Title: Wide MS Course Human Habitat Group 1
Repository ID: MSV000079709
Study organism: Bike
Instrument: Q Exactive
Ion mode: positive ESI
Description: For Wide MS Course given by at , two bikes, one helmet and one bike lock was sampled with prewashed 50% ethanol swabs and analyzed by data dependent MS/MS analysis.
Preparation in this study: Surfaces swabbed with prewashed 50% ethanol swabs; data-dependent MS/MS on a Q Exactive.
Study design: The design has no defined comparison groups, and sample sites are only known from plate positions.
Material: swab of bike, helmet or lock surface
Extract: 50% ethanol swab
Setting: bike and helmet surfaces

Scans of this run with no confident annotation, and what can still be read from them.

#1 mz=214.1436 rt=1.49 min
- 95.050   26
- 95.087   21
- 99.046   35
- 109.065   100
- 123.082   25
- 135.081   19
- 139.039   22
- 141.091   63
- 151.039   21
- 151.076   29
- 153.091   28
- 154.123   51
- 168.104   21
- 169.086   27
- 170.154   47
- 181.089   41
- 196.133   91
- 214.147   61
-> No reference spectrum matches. Tentative formulas, best first: C11H20NO3+ 0.88. If C11H20NO3+: fragment formulas: 196.133 C11H18NO2+, 170.154 C10H20NO+, 169.086 C9H13O3+, 154.123 C9H16NO+, 153.091 C9H13O2+, 151.076 C9H11O2+, 141.091 C8H13O2+, 135.081 C9H11O+, 109.065 C7H9O+, 95.050 C6H7O+. Neutral losses: H2O to 196.133, CO2 to 170.154, C2H7N to 169.086, C2H4O2 to 154.123.

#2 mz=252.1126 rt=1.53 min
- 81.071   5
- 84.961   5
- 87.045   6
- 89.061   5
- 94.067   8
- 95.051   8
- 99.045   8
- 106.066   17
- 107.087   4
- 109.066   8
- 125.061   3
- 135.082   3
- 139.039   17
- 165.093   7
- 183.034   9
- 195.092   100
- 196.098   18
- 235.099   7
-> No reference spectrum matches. No confident formula. Small ions: 106.066 C7H8N+.

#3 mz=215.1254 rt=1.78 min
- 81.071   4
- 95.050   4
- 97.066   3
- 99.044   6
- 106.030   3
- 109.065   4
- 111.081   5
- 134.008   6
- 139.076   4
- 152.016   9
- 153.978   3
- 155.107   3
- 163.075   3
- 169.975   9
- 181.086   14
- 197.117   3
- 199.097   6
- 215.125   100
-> Ion formula probably C9H20NaO4+. This ion alone may not settle the call.

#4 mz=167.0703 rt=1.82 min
- 79.055   14 "C6H7+"
- 81.070   21 "C6H9+"
- 84.960   52
- 93.070   13 "C7H9+"
- 95.086   28 "C7H11+"
- 105.070   12 "C8H9+"
- 107.086   30
- 109.029   13 "C6H5O2+"
- 109.065   43 "C7H9O+"
- 111.044   35 "C6H7O2+"
- 121.101   17
- 123.082   49
- 125.060   23 "C7H9O2+"
- 141.055   41 "C7H9O3+"
- 141.093   14
- 149.096   19
- 151.077   16
- 167.070   100 "precursor"
-> Ion formula C9H11O3+; adduct and structure open. (p = 1.00)

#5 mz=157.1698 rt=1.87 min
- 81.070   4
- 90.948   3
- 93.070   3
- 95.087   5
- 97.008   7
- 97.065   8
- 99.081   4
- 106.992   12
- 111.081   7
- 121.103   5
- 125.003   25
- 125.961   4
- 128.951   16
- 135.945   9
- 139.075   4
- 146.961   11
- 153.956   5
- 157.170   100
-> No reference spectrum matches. No confident formula.

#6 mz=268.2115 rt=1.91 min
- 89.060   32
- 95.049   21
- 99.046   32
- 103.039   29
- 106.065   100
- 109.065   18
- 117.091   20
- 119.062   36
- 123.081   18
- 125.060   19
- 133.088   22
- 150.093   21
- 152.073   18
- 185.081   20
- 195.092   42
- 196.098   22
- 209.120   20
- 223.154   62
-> Ion formula probably C12H30NO5+. The call may need more than this one scan.

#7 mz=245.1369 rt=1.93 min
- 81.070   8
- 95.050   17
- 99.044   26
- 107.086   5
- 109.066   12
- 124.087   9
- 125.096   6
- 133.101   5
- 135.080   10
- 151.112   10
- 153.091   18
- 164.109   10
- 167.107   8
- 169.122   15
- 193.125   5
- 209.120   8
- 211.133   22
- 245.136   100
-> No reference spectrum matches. No confident formula. Small ions: 169.122 C10H17O2+, 151.112 C10H15O+, 133.101 C10H13+, 125.096 C8H13O+, 124.087 C6H10N3+, 107.086 C8H11+, 99.044 C5H7O2+, 95.050 C6H7O+, 81.070 C6H9+.

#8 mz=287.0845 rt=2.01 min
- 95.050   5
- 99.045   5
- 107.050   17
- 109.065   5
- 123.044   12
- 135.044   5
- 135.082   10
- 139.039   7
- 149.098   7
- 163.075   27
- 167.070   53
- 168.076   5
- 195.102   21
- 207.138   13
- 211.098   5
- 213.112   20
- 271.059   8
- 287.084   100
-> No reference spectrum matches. No confident formula. Small ions: 123.044 C7H7O2+, 109.065 C7H9O+, 107.050 C7H7O+, 99.045 C5H7O2+, 95.050 C6H7O+.
